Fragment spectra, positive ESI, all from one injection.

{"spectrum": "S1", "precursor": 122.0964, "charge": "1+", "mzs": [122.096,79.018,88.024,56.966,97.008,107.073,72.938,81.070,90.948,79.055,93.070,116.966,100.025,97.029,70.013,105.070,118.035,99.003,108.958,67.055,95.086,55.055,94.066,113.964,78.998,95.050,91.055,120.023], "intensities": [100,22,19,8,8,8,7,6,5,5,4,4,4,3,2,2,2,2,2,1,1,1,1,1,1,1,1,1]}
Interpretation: Likely formula C8H11N ([M+H]+, ion C8H12N+). Eluted at 4.1 min.

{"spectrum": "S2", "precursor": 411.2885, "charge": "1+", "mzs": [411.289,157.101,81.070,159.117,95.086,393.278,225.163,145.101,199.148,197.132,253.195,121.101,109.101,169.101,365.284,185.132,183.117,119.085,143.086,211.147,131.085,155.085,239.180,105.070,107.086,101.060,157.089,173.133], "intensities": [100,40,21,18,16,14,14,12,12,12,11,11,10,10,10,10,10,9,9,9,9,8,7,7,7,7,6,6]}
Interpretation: Likely formula C27H42O5 ([M+H-2H2O]+, ion C27H39O3+). Likely class: Steroids and steroid derivatives. Eluted at 4.0 min.
Peak formulas, by exact mass: 411.289 precursor; 393.278 C27H37O2+ (loss of H2O); 365.284 C26H37O+ (loss of CH2O2); 253.195 C19H25+; 239.180 C18H23+; 225.163 C17H21+; 199.148 C15H19+; 197.132 C15H17+; 185.132 C14H17+; 183.117 C14H15+; 173.133 C13H17+; 169.101 C13H13+; 159.117 C12H15+; 157.101 C12H13+; 155.085 C12H11+; 145.101 C11H13+; 143.086 C11H11+; 131.085 C10H11+; 121.101 C9H13+; 119.085 C9H11+; 109.101 C8H13+; 107.086 C8H11+; 105.070 C8H9+; 101.060 C5H9O2+; 95.086 C7H11+; 81.070 C6H9+

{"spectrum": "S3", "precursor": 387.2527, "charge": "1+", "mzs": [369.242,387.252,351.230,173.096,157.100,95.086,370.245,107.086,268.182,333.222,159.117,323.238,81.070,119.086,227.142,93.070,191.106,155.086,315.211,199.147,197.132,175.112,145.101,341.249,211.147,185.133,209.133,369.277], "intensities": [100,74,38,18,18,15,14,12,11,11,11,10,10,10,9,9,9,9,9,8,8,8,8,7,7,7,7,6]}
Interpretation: Likely formula C24H34O4 ([M+H]+, ion C24H35O4+). Eluted at 4.2 min.
Peak formulas, by exact mass: 387.252 precursor; 369.242 C24H33O3+ (loss of H2O); 341.249 C23H33O2+ (loss of CH2O2); 333.222 C24H29O+ (loss of 3 H2O); 323.238 C23H31O+ (loss of CH2O2 + H2O); 315.211 C24H27+ (loss of H8O4); 268.182 C19H24O+•; 227.142 C16H19O+; 211.147 C16H19+; 209.133 C16H17+; 199.147 C15H19+; 197.132 C15H17+; 185.133 C14H17+; 175.112 C12H15O+; 173.096 C12H13O+; 159.117 C12H15+; 157.100 C12H13+; 155.086 C12H11+; 145.101 C11H13+; 119.086 C9H11+; 107.086 C8H11+; 95.086 C7H11+; 93.070 C7H9+; 81.070 C6H9+

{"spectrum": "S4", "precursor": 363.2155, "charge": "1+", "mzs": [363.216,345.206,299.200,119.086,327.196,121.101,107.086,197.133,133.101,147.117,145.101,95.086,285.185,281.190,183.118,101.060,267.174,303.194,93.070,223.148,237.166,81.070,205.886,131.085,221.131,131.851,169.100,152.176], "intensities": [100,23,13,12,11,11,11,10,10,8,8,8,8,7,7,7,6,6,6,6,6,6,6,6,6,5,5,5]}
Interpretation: Best ion formula, uncertain: C21H31O5+. Another ion of the same compound would help confirm this. Eluted at 3.9 min.
Peak formulas, by exact mass: 363.216 precursor; 345.206 C21H29O4+ (loss of H2O); 327.196 C21H27O3+ (loss of 2 H2O); 285.185 C19H25O2+ (loss of C2H6O3); 281.190 C20H25O+ (loss of CH6O4); 267.174 C19H23O+ (loss of C2H8O4); 197.133 C15H17+; 183.118 C14H15+; 147.117 C11H15+; 145.101 C11H13+; 133.101 C10H13+; 131.085 C10H11+; 121.101 C9H13+; 119.086 C9H11+; 107.086 C8H11+; 101.060 C5H9O2+; 95.086 C7H11+; 93.070 C7H9+; 81.070 C6H9+

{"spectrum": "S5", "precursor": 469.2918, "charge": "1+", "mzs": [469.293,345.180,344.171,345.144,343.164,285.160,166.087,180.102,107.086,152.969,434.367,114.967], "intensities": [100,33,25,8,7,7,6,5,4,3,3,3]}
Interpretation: Composition C27H42NaO5+; not identified further. Another ion of the same compound would help confirm this. Eluted at 3.9 min.

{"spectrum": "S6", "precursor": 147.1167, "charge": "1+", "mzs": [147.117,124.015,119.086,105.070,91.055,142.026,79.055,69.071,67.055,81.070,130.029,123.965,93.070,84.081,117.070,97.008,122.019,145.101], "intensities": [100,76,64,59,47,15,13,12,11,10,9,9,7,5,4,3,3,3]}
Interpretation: Composition C11H15+; not identified further. Eluted at 4.3 min.
Peak formulas, by exact mass: 147.117 precursor; 119.086 C9H11+ (loss of C2H4); 117.070 C9H9+ (loss of C2H6); 105.070 C8H9+ (loss of C3H6); 93.070 C7H9+ (loss of C4H6); 91.055 C7H7+ (loss of C4H8); 81.070 C6H9+ (loss of C5H6); 79.055 C6H7+ (loss of C5H8); 69.071 C5H9+ (loss of C6H6); 67.055 C5H7+ (loss of C6H8)

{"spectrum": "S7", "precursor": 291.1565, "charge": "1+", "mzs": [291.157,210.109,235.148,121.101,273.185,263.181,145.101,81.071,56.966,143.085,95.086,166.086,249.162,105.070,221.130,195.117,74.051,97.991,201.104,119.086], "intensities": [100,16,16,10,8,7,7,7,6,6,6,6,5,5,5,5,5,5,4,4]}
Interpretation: Best ion formula, uncertain: C15H24NaO4+. This scan alone may not settle the call. Eluted at 4.0 min.

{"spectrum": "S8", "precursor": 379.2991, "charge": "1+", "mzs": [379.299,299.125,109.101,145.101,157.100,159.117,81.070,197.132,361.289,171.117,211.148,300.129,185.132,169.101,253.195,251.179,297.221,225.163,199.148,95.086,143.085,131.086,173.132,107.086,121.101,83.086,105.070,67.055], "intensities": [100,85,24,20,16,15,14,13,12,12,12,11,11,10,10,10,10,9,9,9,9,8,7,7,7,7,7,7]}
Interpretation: Composition C27H39O+; not identified further. Likely class: Steroids and steroid derivatives. Eluted at 4.0 min.
Peak formulas, by exact mass: 379.299 precursor; 361.289 C27H37+ (loss of H2O); 297.221 C21H29O+ (loss of C6H10); 253.195 C19H25+; 251.179 C19H23+; 225.163 C17H21+; 211.148 C16H19+; 199.148 C15H19+; 197.132 C15H17+; 185.132 C14H17+; 173.132 C13H17+; 171.117 C13H15+; 169.101 C13H13+; 159.117 C12H15+; 157.100 C12H13+; 145.101 C11H13+; 143.085 C11H11+; 131.086 C10H11+; 121.101 C9H13+; 109.101 C8H13+; 107.086 C8H11+; 105.070 C8H9+; 95.086 C7H11+; 83.086 C6H11+; 81.070 C6H9+; 67.055 C5H7+

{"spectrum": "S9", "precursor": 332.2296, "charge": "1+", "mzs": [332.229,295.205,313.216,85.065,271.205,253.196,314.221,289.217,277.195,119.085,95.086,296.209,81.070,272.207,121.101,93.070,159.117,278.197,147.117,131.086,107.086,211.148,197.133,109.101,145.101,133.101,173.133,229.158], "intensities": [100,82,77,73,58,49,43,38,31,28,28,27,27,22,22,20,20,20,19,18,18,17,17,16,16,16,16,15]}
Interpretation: Composition C21H31O3+; not identified further. Likely class: Steroids and steroid derivatives. The selected precursor is its M+1 isotope peak. Eluted at 4.1 min.

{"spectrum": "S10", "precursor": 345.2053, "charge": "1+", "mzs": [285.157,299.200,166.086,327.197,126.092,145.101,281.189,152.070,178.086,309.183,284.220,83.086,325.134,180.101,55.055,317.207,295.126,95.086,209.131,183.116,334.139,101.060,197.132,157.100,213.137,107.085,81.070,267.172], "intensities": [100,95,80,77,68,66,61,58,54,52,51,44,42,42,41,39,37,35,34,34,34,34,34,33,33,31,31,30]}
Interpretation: Composition C21H29O4+; not identified further. This scan alone may not settle the call. Eluted at 3.9 min.

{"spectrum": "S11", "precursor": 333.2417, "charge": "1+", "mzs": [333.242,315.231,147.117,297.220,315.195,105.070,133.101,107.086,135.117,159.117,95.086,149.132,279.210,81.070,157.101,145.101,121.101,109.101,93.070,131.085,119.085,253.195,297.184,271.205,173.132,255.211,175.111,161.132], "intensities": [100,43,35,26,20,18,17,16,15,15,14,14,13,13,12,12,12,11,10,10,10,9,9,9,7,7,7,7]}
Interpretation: Likely formula C21H32O3 ([M+H]+, ion C21H33O3+). Likely class: Steroids and steroid derivatives. Eluted at 4.0 min.
Peak formulas, by exact mass: 333.242 precursor; 315.231 C21H31O2+ (loss of H2O); 279.210 C21H27+ (loss of 3 H2O); 271.205 C19H27O+ (loss of C2H6O2); 255.211 C19H27+ (loss of C2H6O3); 253.195 C19H25+ (loss of C2H8O3); 175.111 C12H15O+; 173.132 C13H17+; 161.132 C12H17+; 159.117 C12H15+; 157.101 C12H13+; 149.132 C11H17+; 147.117 C11H15+; 145.101 C11H13+; 135.117 C10H15+; 133.101 C10H13+; 131.085 C10H11+; 121.101 C9H13+; 119.085 C9H11+; 109.101 C8H13+; 107.086 C8H11+; 105.070 C8H9+; 95.086 C7H11+; 93.070 C7H9+; 81.070 C6H9+
Chance of each structure for C21H32O3 [M+H]+: Alfaxalone, CC(=O)C1CCC2C3CCC4CC(O)CCC4(C)C3C(=O)CC12C: 0.30; CC(=O)C1=CCC2C3CCC4CC(O)C(O)CC4(C)C3CCC12C: 0.13; 21-Hydroxypregnenolone, CC12CCC(O)CC1=CCC1C2CCC2(C)C(C(=O)CO)CCC12: 0.12; CC(=O)C1CCC2C3CC(O)=C4CC(O)CCC4(C)C3CCC12C: 0.08; something else: 0.37

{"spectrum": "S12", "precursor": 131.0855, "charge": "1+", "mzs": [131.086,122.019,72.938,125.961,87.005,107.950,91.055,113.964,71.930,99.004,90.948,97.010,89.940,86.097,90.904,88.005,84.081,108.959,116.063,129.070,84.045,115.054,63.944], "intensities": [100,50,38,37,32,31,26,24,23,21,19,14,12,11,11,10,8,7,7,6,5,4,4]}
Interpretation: By mass alone: 129.070 C10H9+, 115.054 C9H7+, 91.055 C7H7+. Possible markers: 91.055 (benzyl or tropylium). Formula: undetermined. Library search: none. Eluted at 4.2 min.

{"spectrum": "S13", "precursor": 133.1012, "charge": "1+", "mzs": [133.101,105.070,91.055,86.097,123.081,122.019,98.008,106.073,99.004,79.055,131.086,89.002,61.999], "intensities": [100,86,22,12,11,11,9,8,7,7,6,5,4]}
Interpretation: Losses from the precursor: C2H4 to 105.070, C3H6 to 91.055. By mass alone: 131.086 C10H11+, 105.070 C8H9+, 91.055 C7H7+. Possible markers: 91.055 (benzyl or tropylium). Formula: undetermined. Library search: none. Eluted at 4.2 min.

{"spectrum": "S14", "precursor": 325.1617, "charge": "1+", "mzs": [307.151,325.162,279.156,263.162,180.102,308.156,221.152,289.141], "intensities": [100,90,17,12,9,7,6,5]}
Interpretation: Best ion formula, uncertain: C15H26NaO6+. Eluted at 4.3 min.
Peak formulas, by exact mass: 325.162 precursor; 307.151 C15H24NaO5+ (loss of H2O); 279.156 C14H24NaO4+ (loss of CH2O2); 263.162 C14H24NaO3+ (loss of CH2O3); 221.152 C12H22NaO2+

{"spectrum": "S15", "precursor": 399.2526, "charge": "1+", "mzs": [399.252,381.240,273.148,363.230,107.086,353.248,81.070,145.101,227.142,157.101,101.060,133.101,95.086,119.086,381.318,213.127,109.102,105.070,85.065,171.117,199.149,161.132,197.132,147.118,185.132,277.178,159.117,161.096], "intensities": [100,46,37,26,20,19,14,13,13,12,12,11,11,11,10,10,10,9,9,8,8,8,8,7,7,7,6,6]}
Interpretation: Composition C25H35O4+; not identified further. Eluted at 4.2 min.
Peak formulas, by exact mass: 399.252 precursor; 353.248 C24H33O2+ (loss of CH2O2); 273.148 C17H21O3+; 213.127 C15H17O+; 199.149 C15H19+; 197.132 C15H17+; 185.132 C14H17+; 171.117 C13H15+; 161.132 C12H17+; 161.096 C11H13O+; 159.117 C12H15+; 157.101 C12H13+; 147.118 C11H15+; 145.101 C11H13+; 133.101 C10H13+; 119.086 C9H11+; 109.102 C8H13+; 107.086 C8H11+; 105.070 C8H9+; 101.060 C5H9O2+; 95.086 C7H11+; 85.065 C5H9O+; 81.070 C6H9+

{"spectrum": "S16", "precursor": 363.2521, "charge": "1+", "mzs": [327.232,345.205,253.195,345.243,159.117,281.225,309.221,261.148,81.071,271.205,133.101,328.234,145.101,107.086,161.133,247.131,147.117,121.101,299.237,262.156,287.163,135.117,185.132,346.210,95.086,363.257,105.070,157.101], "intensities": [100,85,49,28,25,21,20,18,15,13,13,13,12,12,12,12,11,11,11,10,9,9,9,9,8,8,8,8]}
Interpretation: Likely formula C22H34O4 ([M+H]+, ion C22H35O4+). Likely class: Steroids and steroid derivatives. Eluted at 4.0 min.
Peak formulas, by exact mass: 363.257 precursor; 345.243 C22H33O3+ (loss of H2O); 327.232 C22H31O2+ (loss of 2 H2O); 309.221 C22H29O+ (loss of 3 H2O); 299.237 C21H31O+ (loss of CH2O2 + H2O); 262.156 C16H22O3+•; 261.148 C16H21O3+; 253.195 C19H25+; 185.132 C14H17+; 161.133 C12H17+; 159.117 C12H15+; 157.101 C12H13+; 147.117 C11H15+; 145.101 C11H13+; 135.117 C10H15+; 133.101 C10H13+; 121.101 C9H13+; 107.086 C8H11+; 105.070 C8H9+; 95.086 C7H11+; 81.071 C6H9+

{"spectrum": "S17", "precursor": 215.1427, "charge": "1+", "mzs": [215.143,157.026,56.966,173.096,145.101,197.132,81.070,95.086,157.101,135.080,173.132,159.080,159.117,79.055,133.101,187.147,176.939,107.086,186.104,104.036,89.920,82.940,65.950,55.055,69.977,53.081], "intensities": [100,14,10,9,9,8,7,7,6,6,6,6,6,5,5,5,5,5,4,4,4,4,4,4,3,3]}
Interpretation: Best ion formula, uncertain: C15H19O+. Eluted at 4.3 min.
Peak formulas, by exact mass: 215.143 precursor; 197.132 C15H17+ (loss of H2O); 186.104 C13H14O+•; 173.132 C13H17+ (loss of C2H2O); 173.096 C12H13O+ (loss of C3H6); 159.117 C12H15+ (loss of C3H4O); 159.080 C11H11O+ (loss of C4H8); 157.101 C12H13+ (loss of C3H6O); 145.101 C11H13+ (loss of C4H6O); 135.080 C9H11O+ (loss of C6H8); 133.101 C10H13+ (loss of C5H6O); 107.086 C8H11+; 95.086 C7H11+; 81.070 C6H9+; 79.055 C6H7+; 55.055 C4H7+

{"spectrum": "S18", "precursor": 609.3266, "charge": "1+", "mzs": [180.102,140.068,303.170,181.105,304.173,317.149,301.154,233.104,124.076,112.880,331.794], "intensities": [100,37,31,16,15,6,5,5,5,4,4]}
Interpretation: Likely formula C33H44N4O7 ([M+H]+, ion C33H45N4O7+). Likely class: Tetrapyrroles and derivatives. Eluted at 4.1 min.
Peak formulas, by exact mass: 317.149 C17H21N2O4+; 303.170 C17H23N2O3+; 301.154 C17H21N2O3+; 233.104 C11H13N4O2+; 180.102 C10H14NO2+; 124.076 C7H10NO+
Chance of each structure for C33H44N4O7 [M+H]+: CCC1=C(C)C(Cc2[nH]c(Cc3[nH]c(CC4NC(=O)C(C)=C4CCO)c(C)c3CCC(=O)O)c(CCC(=O)O)c2C)NC1=O: 0.30; CC=C1C(=O)NC(Cc2[nH]c(Cc3[nH]c(=CC4NC(=O)C(C)C4CC)c(=CO)c3CCC(=O)O)c(CCC(=O)O)c2C)C1C: 0.04; CCC1C(=O)NC(Cc2[nH]c(Cc3[nH]c(C=C4NC(=O)C(C)C4CC)c(C)c3CCC(=O)O)c(CCC(=O)O)c2C)C1=CO: 0.04; something else: 0.62

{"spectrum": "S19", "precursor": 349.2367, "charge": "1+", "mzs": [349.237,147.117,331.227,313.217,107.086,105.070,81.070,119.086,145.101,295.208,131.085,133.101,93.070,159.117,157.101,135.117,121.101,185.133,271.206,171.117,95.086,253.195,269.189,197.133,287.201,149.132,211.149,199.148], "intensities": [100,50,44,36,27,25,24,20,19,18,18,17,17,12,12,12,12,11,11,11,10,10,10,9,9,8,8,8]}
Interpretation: [M+H]+ of C21H32O4; a weak lead is Alfadolone, CC12CC(=O)C3C(CCC4CC(O)CCC43C)C1CCC2C(=O)CO or something close to it. Eluted at 4.3 min.
Peak formulas, by exact mass: 349.237 precursor; 331.227 C21H31O3+ (loss of H2O); 313.217 C21H29O2+ (loss of 2 H2O); 287.201 C19H27O2+ (loss of C2H6O2); 271.206 C19H27O+ (loss of C2H6O3); 253.195 C19H25+ (loss of C2H8O4); 199.148 C15H19+; 185.133 C14H17+; 171.117 C13H15+; 159.117 C12H15+; 157.101 C12H13+; 149.132 C11H17+; 147.117 C11H15+; 145.101 C11H13+; 135.117 C10H15+; 133.101 C10H13+; 131.085 C10H11+; 121.101 C9H13+; 119.086 C9H11+; 107.086 C8H11+; 105.070 C8H9+; 95.086 C7H11+; 93.070 C7H9+; 81.070 C6H9+
Chance of each structure for C21H32O4 [M+H]+: Alfadolone, CC12CC(=O)C3C(CCC4CC(O)CCC43C)C1CCC2C(=O)CO: 0.23; CC(=O)C1(O)CCC2C3CCC4CC(O)CCC4(C)C3C(=O)CC21C: 0.20; CC(=O)C1CCC2C3CCC4CC(O)C(O)CC4(C)C3C(=O)CC12C: 0.07; something else: 0.50

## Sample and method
Species: Rattus norvegicus
Mass spectrometer: Q Exactive
Preparation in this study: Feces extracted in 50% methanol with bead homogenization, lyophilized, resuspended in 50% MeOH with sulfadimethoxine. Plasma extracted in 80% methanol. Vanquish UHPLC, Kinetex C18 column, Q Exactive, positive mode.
Sample metadata: latitude and longitude as deposited: 42.06 N, 87.67 W; extract: methanol-water methanol-water (1:1); treatment: control diet; material: feces; strain: Sprague Dawley; method: C18 reverse phase, positive mode, Q Exactive; time: time point 4; sleep: sleep deprivation
Data set: ONR Primary - Stool and Plasma
